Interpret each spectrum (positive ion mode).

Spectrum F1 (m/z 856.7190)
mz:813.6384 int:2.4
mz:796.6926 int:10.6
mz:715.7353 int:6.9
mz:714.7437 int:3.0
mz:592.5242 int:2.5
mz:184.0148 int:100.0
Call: Tentative composition C50H99NO7P+. This scan alone may not settle the call. (p = 0.72). Elutes at 1495 s.
Peaks: 715.7353 C49H95O2+ (loss of CH4NO5P)

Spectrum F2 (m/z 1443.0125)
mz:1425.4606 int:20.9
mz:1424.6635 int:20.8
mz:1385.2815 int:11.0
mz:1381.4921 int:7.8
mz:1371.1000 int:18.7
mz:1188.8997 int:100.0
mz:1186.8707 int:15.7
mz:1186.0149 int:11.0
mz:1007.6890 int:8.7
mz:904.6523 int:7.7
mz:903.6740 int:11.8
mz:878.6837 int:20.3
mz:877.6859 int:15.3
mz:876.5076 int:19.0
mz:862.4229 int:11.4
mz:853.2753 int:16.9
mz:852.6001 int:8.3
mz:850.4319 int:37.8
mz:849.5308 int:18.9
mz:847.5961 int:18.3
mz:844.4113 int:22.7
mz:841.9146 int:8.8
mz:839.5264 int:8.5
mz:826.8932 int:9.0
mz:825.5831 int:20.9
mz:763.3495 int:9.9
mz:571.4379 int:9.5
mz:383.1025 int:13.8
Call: Tentative composition C79H146NO17P2+. Some main peaks are unassigned, so the spectrum may be mixed. Elutes at 1488 s.

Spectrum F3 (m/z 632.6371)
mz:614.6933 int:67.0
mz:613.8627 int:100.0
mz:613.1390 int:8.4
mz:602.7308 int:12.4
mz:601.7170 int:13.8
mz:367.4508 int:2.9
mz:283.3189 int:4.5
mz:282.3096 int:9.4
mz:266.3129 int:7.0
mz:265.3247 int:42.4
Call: The ion is C42H82NO2+. This scan alone may not settle the call. Some main peaks are unassigned, so the spectrum may be mixed. Elutes at 1477 s.

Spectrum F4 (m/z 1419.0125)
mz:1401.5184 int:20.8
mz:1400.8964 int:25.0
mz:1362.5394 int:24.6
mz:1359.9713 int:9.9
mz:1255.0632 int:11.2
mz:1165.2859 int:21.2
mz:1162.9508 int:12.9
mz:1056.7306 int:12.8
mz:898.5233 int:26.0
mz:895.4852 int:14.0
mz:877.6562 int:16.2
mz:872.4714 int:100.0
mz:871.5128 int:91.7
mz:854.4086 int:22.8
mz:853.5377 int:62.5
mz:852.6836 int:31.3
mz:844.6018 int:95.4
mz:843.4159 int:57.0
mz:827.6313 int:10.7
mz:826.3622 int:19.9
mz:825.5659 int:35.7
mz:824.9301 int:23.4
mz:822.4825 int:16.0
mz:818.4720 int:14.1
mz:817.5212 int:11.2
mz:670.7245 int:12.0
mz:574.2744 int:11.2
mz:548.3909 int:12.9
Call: Tentative composition C77H146NO17P2+. Some main peaks are unassigned, so the spectrum may be mixed. Elutes at 1502 s.

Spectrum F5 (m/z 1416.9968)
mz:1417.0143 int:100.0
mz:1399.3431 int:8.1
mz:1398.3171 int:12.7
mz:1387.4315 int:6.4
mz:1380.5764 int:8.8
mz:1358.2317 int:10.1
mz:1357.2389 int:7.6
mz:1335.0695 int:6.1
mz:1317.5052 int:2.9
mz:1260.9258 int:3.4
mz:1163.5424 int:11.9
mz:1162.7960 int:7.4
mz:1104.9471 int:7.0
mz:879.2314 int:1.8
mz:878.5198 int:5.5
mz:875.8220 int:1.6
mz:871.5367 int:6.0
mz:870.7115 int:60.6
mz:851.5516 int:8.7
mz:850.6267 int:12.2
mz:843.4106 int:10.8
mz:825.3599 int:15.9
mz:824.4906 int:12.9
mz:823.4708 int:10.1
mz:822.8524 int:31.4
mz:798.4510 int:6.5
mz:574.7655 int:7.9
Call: Tentative composition C77H144NO17P2+. This scan alone may not settle the call. Some main peaks are unassigned, so the spectrum may be mixed. Elutes at 1481 s.

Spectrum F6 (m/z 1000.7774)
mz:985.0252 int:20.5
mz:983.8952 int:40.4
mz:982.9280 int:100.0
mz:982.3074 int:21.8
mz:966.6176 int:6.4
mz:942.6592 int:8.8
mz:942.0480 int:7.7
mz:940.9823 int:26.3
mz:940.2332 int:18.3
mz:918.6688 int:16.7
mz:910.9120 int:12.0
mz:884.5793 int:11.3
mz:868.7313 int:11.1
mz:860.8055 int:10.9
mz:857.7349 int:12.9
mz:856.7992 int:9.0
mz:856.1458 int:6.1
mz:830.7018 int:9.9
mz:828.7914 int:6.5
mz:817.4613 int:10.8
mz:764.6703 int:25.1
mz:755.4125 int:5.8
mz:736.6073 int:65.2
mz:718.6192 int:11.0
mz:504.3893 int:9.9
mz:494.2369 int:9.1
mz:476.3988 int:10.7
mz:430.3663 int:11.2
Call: Tentative composition C60H107NO8P+. This scan alone may not settle the call. Elutes at 1498 s.

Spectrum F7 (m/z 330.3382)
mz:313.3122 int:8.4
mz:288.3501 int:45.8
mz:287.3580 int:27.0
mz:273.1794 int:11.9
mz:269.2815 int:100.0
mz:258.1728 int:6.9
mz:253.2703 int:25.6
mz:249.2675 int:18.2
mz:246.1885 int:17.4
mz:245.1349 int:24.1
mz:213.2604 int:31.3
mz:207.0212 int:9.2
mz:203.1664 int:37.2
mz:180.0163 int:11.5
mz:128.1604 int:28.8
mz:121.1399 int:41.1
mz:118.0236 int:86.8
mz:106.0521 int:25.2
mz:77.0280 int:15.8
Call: Tentative composition C20H44NO2+. Some main peaks are unassigned, so the spectrum may be mixed. Elutes at 1497 s.

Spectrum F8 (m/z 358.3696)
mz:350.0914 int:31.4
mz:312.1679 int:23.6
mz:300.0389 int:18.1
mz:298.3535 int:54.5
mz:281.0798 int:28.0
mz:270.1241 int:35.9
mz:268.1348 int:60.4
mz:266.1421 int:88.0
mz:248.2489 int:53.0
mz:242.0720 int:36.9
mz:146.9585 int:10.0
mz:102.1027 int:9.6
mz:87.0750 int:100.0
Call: Tentative composition C22H48NO2+. Some main peaks are unassigned, so the spectrum may be mixed. Elutes at 1492 s.

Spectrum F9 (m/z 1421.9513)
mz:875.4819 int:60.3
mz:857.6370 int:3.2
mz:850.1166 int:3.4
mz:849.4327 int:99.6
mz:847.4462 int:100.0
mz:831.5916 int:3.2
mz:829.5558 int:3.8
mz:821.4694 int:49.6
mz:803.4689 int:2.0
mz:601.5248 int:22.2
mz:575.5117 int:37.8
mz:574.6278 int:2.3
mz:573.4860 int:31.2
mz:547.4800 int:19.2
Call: Tentative composition C77H140NaO17P2+. This ion alone may not settle the call. Some main peaks are unassigned, so the spectrum may be mixed. Elutes at 1484 s.

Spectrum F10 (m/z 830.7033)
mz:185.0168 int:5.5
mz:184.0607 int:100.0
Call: Tentative composition C48H97NO7P+. (p = 0.71). Elutes at 1501 s.
Peaks: 184.0607 C8H10NO4+

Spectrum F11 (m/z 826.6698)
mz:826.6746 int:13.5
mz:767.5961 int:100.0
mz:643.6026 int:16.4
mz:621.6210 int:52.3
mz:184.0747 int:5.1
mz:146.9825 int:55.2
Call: Ion C46H94NNaO7P+, likely [M+Na]+ of C46H94NO7P; structure open. Likely class: Glycerophospholipids. (p = 0.78). Elutes at 1499 s.
Peaks: 146.9825 C2H5NaO4P+; 621.6210 C41H81O3+; 643.6026 C41H80NaO3+ (loss of C5H14NO4P); 767.5961 C43H85NaO7P+ (loss of C3H9N); 826.6746 precursor

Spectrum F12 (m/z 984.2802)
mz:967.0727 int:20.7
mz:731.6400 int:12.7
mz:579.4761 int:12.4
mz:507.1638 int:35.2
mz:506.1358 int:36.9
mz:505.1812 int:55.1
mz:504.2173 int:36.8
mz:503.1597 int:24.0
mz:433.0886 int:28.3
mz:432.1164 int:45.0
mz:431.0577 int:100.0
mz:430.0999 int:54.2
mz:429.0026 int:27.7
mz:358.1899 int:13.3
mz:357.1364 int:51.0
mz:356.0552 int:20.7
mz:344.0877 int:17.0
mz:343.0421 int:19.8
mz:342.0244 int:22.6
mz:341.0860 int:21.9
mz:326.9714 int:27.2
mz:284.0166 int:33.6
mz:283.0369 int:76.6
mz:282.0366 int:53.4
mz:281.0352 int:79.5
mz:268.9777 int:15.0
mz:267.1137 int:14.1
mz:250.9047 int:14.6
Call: Likely siloxane background ion. This scan alone may not settle the call. (p = 0.93). Elutes at 1492 s.

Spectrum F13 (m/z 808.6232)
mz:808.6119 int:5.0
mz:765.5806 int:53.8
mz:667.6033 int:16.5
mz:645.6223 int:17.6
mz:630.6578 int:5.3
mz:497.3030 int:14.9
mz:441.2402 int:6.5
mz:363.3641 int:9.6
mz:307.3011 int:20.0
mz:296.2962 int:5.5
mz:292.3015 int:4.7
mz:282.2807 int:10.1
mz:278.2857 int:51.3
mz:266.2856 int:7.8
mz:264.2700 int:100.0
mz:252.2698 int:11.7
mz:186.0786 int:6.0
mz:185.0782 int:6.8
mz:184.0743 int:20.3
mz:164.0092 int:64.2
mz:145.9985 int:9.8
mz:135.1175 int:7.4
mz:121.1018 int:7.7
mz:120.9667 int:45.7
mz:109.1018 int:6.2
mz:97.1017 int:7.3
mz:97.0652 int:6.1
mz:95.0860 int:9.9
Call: Tentative composition C47H87NO7P+. This scan alone may not settle the call. (p = 0.78). Elutes at 1499 s.
Peaks: 95.0860 C7H11+; 97.0652 C6H9O+; 97.1017 C7H13+; 109.1018 C8H13+; 121.1018 C9H13+; 135.1175 C10H15+; 184.0743 C5H15NO4P+; 252.2698 C17H34N+; 264.2700 C18H34N+; 266.2856 C18H36N+; 278.2857 C19H36N+; 282.2807 C18H36NO+; 292.3015 C20H38N+; 296.2962 C19H38NO+; 307.3011 C21H39O+; 363.3641 C25H47O+; 630.6578 C43H84NO+ (loss of C4H3O6P); 645.6223 C43H81O3+ (loss of C4H6NO4P); 667.6033 C45H79O3+ (loss of C2H8NO4P); 765.5806 C45H82O7P+ (loss of C2H5N)

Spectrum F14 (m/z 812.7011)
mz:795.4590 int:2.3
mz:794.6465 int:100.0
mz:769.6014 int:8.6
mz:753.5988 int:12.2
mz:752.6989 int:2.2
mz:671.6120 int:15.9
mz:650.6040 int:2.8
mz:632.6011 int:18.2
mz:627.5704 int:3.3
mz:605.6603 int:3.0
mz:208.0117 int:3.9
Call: The ion is C48H94NO8+. This scan alone may not settle the call. Some main peaks are unassigned, so the spectrum may be mixed. Elutes at 1483 s.

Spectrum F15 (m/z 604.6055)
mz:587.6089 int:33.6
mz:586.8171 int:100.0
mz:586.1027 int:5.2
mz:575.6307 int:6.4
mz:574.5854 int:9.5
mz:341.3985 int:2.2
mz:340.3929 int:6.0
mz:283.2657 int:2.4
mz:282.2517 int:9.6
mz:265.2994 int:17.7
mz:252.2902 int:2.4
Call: The ion is C40H78NO2+. This scan alone may not settle the call. Some main peaks are unassigned, so the spectrum may be mixed. Elutes at 1479 s.

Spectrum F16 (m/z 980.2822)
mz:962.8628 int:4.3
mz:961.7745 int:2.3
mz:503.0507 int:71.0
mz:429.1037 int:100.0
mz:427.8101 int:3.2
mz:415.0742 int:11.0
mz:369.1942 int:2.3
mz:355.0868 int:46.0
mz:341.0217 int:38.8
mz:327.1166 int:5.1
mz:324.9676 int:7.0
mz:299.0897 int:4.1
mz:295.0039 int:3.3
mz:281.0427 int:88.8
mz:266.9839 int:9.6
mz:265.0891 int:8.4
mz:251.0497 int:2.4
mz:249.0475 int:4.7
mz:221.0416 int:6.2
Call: Likely siloxane background ion. This scan alone may not settle the call. (p = 0.93). Elutes at 1489 s.

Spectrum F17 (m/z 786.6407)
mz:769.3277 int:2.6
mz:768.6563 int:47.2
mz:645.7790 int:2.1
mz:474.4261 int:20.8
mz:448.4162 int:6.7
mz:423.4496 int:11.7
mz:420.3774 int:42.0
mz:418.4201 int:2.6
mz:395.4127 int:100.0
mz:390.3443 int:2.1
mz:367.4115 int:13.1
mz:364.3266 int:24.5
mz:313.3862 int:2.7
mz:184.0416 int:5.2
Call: Tentative composition C45H89NO7P+. This scan alone may not settle the call. (p = 0.73). Elutes at 1494 s.
Peaks: 448.4162 C29H54NO2+

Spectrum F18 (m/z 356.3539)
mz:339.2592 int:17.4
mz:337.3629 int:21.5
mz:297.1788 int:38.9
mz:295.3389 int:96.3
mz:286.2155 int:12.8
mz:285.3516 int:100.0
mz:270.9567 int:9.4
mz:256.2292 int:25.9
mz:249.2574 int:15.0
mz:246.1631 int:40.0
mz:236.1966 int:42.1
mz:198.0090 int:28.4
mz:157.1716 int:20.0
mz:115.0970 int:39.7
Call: The ion is C22H46NO2+. Some main peaks are unassigned, so the spectrum may be mixed. Elutes at 1496 s.

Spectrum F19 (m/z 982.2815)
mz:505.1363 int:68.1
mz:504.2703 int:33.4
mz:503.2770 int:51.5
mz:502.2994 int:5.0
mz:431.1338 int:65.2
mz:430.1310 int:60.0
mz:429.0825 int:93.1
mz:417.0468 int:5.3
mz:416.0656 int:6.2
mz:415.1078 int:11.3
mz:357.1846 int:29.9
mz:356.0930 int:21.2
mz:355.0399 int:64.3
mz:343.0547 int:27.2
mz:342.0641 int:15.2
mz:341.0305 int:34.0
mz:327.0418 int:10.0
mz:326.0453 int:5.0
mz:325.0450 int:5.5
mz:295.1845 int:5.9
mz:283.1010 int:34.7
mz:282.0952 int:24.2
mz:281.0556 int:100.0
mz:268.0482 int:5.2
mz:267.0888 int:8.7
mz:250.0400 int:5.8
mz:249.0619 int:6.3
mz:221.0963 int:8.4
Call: Likely siloxane background ion. This scan alone may not settle the call. (p = 0.93). Elutes at 1490 s.

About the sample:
Organism: Homo sapiens
MS platform: LTQ Orbitrap Velos
Treatment: viral protein NSP5 plasmid
Material: cells
Strain: HEK293T
Time: 48 h
Dataset: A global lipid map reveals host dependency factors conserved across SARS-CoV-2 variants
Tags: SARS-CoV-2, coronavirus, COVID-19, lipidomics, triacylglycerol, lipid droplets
